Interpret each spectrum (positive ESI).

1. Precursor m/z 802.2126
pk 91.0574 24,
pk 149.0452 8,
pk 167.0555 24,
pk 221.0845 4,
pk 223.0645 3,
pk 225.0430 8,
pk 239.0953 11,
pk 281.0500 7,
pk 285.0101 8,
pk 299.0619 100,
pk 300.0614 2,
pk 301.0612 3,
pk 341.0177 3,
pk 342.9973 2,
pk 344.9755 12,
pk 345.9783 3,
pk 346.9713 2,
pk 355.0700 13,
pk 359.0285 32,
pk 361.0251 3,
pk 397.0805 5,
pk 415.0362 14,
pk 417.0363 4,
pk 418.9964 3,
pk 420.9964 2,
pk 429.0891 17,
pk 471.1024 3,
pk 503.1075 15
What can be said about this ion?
Likely siloxane background ion. It comes off at 737 s.

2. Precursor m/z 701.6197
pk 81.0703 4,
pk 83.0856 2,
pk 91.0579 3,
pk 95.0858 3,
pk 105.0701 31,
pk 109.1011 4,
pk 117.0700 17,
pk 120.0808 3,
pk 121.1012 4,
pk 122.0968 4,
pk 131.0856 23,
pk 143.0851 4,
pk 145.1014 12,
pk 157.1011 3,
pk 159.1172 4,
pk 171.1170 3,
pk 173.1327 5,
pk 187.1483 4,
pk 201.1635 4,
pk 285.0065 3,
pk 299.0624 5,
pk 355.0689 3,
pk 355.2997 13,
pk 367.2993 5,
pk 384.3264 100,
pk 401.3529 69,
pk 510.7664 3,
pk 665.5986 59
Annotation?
Tentatively CCCCCCC(O)CCCCCCCCCCC(=O)NCc1cccc(CNC(=O)CCCCCCCCCCC(O)CCCCCC)c1 or a related isomer (C44H80N2O4, [M+H]+). Likely class: Fatty Acyls. It comes off at 730 s.
Structure candidates for C44H80N2O4 [M+H]+, most likely first: CCCCCCC(O)CCCCCCCCCCC(=O)NCc1cccc(CNC(=O)CCCCCCCCCCC(O)CCCCCC)c1: 0.53 | other: 0.47
Assigned peaks: 105.0701 = C8H9+ | 117.0700 = C9H9+ | 131.0856 = C10H11+ | 145.1014 = C11H13+ | 159.1172 = C12H15+ | 173.1327 = C13H17+ | 187.1483 = C14H19+ | 355.2997 = C25H39O+ | 367.2993 = C26H39O+ | 384.3264 = C26H42NO+ | 401.3529 = C26H45N2O+ | 665.5986 = C44H77N2O2+ (loss of 2 H2O)

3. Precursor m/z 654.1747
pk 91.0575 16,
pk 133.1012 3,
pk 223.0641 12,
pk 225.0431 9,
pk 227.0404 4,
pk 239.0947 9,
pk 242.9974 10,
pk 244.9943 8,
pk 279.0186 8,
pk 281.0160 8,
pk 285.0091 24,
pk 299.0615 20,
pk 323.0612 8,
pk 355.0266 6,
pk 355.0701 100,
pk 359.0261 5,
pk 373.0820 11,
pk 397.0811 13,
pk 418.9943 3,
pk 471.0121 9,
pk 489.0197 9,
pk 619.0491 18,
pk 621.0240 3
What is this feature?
Likely siloxane background ion. It comes off at 734 s.

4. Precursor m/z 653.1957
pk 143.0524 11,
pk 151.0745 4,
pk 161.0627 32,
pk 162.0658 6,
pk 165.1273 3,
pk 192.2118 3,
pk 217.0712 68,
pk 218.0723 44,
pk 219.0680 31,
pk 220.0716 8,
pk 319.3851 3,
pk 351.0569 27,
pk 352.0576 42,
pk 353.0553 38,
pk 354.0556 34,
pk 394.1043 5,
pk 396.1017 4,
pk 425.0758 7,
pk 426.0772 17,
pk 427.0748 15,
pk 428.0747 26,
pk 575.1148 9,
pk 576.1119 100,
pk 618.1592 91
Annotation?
Neutral losses: H2O + NH3 to 618.1592. Formula candidates: C36H33N2O8S+ 0.23. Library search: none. It comes off at 727 s.

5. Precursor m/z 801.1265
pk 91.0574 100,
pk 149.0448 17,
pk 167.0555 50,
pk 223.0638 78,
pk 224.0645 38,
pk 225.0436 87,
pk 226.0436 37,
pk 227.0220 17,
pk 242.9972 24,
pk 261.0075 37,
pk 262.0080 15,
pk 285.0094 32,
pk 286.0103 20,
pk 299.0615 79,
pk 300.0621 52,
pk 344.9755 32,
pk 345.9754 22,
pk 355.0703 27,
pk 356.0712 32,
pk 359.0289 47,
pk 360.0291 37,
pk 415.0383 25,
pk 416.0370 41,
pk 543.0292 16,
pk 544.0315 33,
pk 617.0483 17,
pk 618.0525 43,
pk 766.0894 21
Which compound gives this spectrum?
Neutral losses: H2O + NH3 to 766.0894. Fragments with one fitting formula: 149.0448 C5H9O5+. No confident formula. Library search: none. It comes off at 745 s.

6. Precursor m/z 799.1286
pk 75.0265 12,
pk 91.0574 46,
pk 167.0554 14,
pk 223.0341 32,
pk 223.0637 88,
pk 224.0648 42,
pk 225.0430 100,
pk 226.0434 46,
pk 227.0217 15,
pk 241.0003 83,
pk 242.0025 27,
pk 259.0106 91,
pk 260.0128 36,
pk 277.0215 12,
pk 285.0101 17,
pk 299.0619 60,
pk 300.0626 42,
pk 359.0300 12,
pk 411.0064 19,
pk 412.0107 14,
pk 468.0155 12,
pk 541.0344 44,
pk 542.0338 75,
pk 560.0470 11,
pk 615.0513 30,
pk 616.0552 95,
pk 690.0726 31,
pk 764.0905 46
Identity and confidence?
Neutral losses: H2O + NH3 to 764.0905. No confident formula. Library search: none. It comes off at 745 s.

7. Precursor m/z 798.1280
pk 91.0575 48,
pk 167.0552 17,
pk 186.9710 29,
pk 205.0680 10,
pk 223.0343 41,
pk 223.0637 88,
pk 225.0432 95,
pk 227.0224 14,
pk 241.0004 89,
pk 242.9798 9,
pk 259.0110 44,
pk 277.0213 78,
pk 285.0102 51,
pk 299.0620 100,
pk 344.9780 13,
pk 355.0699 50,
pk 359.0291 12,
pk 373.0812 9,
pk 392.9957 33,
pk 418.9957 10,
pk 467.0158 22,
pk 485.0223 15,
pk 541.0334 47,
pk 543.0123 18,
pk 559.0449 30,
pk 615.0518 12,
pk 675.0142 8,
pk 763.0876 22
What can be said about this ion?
Likely siloxane background ion. It comes off at 731 s.

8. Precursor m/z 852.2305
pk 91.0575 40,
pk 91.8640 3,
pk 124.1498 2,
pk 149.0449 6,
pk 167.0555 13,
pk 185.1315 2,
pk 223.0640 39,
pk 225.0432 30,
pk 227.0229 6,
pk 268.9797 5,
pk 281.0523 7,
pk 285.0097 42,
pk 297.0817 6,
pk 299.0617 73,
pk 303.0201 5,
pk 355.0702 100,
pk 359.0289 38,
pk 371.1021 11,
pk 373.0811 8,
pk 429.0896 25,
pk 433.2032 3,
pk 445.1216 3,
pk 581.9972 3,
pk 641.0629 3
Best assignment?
Likely siloxane background ion. It comes off at 729 s.

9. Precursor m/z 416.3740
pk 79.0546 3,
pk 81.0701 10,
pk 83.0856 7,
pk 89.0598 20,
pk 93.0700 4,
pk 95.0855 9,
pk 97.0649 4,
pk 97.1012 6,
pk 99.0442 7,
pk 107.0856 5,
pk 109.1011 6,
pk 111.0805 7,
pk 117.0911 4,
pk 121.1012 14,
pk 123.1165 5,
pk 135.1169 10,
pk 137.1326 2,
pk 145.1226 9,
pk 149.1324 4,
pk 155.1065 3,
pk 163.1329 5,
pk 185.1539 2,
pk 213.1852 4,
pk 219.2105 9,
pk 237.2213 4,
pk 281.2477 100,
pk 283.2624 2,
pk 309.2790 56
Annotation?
Tentative composition C24H50NO4+. The call may need more than this one scan. Some main peaks are unassigned, so the spectrum may be mixed. It comes off at 734 s.

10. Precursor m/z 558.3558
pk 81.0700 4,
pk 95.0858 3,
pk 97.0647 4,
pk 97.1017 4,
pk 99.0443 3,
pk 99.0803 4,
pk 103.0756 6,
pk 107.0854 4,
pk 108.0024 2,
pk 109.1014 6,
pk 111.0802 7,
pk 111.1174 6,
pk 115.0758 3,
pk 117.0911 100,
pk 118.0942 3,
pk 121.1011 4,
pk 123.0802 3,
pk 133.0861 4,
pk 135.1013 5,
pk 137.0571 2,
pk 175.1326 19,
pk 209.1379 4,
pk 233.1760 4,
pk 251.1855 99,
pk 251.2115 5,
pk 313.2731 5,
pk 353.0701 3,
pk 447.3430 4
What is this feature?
Fragments with one fitting formula: 135.1013 C6H15O3+, 117.0911 C6H13O2+, 111.0802 C7H11O+, 109.1014 C8H13+, 103.0756 C5H11O2+. No confident formula. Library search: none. It comes off at 738 s.

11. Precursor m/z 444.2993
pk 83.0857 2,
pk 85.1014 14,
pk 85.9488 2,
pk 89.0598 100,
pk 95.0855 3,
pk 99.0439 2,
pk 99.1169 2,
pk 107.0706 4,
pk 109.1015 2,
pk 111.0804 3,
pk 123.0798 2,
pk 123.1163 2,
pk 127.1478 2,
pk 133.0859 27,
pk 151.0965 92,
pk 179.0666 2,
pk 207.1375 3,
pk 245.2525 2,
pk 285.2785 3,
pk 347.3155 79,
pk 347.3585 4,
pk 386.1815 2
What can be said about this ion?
Likely 2-[2-(2-tetradecoxyethoxy)ethoxy]ethyl hydrogen sulfate, CCCCCCCCCCCCCCOCCOCCOCCOS(=O)(=O)O or a close isomer (C20H42O7S, [M+NH4]+). Likely class: Organic sulfuric acids and derivatives. It comes off at 743 s.
Structure candidates for C20H42O7S [M+NH4]+, most likely first: 2-[2-(2-tetradecoxyethoxy)ethoxy]ethyl hydrogen sulfate, CCCCCCCCCCCCCCOCCOCCOCCOS(=O)(=O)O: 0.71 | other: 0.29
Assigned peaks: 85.1014 = C6H13+ | 89.0598 = C4H9O2+ | 107.0706 = C4H11O3+ | 151.0965 = C6H15O4+ | 347.3155 = C20H43O4+ (loss of H3NO3S)

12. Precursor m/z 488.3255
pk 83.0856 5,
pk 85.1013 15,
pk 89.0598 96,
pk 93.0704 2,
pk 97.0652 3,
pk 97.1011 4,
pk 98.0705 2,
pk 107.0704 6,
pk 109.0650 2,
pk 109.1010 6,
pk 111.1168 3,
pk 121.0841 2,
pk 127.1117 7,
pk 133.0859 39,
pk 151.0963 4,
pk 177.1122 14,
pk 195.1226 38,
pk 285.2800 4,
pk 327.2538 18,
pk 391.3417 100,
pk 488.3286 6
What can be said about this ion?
Likely CCCCCCCCCCCCCCOCCOCCOCCOCCOS(=O)(=O)O or a close isomer (C22H46O8S, [M+NH4]+). Likely class: Organic sulfuric acids and derivatives. It comes off at 748 s.
Structure candidates for C22H46O8S [M+NH4]+, most likely first: CCCCCCCCCCCCCCOCCOCCOCCOCCOS(=O)(=O)O: 0.74 | other: 0.26
Assigned peaks: 83.0856 = C6H11+ | 85.1013 = C6H13+ | 89.0598 = C4H9O2+ | 107.0704 = C4H11O3+ | 109.1010 = C8H13+ | 127.1117 = C8H15O+ | 177.1122 = C8H17O4+ | 195.1226 = C8H19O5+ | 327.2538 = C19H35O4+ | 391.3417 = C22H47O5+ (loss of H3NO3S) | 488.3286 = C22H50NO8S+ precursor

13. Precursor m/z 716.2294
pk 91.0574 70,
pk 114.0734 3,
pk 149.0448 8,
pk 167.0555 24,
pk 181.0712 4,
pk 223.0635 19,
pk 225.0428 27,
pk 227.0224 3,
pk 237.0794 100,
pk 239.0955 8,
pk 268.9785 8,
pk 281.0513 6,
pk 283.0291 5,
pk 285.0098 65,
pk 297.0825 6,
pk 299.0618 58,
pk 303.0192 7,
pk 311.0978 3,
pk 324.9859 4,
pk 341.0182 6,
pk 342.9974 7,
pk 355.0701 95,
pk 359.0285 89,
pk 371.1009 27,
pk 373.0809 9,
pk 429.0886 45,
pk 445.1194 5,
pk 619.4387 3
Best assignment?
Likely siloxane background ion. It comes off at 750 s.

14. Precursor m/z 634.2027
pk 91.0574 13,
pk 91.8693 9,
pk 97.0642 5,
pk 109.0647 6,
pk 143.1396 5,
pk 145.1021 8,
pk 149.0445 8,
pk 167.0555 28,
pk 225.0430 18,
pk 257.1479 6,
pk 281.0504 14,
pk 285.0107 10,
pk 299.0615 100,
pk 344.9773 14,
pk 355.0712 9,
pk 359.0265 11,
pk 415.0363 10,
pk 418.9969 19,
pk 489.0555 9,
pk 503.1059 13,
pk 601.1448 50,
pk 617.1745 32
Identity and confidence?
Neutral losses: NH3 to 617.1745. Fragments with one fitting formula: 149.0445 C5H9O5+, 109.0647 C7H9O+. No confident formula. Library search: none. It comes off at 744 s.

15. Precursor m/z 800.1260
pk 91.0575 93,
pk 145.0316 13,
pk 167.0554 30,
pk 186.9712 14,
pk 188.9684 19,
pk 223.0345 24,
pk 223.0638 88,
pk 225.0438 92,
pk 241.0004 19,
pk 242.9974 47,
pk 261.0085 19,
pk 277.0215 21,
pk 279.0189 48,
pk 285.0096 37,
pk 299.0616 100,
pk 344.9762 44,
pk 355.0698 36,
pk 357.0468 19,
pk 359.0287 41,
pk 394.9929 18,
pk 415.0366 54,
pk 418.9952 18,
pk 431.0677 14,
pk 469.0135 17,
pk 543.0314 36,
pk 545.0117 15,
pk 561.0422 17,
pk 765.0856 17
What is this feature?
Likely siloxane background ion. It comes off at 731 s.

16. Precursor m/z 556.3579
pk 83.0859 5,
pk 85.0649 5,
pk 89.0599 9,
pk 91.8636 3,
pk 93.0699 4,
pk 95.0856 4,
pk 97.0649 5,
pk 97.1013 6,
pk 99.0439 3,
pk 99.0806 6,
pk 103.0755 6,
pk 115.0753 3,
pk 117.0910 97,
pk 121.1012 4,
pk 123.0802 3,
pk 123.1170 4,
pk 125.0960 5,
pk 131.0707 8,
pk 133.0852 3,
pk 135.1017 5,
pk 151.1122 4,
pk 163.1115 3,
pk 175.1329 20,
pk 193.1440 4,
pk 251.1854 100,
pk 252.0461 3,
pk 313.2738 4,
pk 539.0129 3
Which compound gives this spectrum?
Fragments with one fitting formula: 131.0707 C6H11O3+, 117.0910 C6H13O2+, 103.0755 C5H11O2+, 99.0806 C6H11O+, 97.1013 C7H13+, 89.0599 C4H9O2+. No confident formula. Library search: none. It comes off at 739 s.

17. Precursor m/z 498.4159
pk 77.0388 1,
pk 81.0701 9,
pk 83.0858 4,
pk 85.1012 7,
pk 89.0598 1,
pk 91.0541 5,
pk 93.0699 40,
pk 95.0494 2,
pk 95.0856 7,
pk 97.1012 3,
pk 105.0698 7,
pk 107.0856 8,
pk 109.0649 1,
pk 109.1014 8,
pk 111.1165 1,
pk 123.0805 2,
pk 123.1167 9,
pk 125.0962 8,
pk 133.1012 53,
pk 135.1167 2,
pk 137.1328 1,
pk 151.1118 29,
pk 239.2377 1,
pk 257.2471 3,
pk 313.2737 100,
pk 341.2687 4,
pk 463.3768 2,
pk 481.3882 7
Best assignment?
Tentative composition C29H56NO5+. It comes off at 740 s.
Assigned peaks: 81.0701 = C6H9+ | 85.1012 = C6H13+ | 91.0541 = C7H7+ | 93.0699 = C7H9+ | 95.0856 = C7H11+ | 105.0698 = C8H9+ | 107.0856 = C8H11+ | 109.1014 = C8H13+ | 123.1167 = C9H15+ | 125.0962 = C8H13O+ | 151.1118 = C10H15O+ | 313.2737 = C19H37O3+ | 341.2687 = C20H37O4+ | 481.3882 = C29H53O5+ (loss of NH3)

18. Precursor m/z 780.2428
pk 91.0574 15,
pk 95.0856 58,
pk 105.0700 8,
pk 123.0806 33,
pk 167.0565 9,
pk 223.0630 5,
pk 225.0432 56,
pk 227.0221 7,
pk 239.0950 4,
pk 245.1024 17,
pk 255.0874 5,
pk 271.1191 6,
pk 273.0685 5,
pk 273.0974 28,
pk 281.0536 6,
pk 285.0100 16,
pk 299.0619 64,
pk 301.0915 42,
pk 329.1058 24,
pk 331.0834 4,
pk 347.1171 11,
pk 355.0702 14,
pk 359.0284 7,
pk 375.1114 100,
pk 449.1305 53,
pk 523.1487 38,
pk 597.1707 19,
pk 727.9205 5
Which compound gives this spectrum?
Fragments with one fitting formula: 167.0565 C6H7N4O2+, 105.0700 C8H9+, 95.0856 C7H11+. No confident formula. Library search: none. It comes off at 733 s.

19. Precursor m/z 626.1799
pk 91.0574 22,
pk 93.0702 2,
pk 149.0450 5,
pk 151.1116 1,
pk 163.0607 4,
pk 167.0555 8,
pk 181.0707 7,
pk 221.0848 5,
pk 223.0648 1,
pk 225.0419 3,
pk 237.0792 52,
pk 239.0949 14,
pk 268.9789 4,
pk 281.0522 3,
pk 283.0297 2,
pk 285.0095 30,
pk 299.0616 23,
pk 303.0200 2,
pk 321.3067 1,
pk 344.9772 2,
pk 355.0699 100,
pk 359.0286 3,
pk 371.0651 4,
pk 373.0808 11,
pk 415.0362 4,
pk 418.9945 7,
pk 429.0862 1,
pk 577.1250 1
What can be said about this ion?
Likely siloxane background ion. It comes off at 740 s.

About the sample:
Source given for the study: environmental samples
Acquired on: Q Exactive
Preparation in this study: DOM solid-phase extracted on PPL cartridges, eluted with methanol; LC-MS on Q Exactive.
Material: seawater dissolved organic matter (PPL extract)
Setting: water depth 12 m
Extract: PPL solid-phase extraction, methanol
Title: DOM - Patagonia Fjord
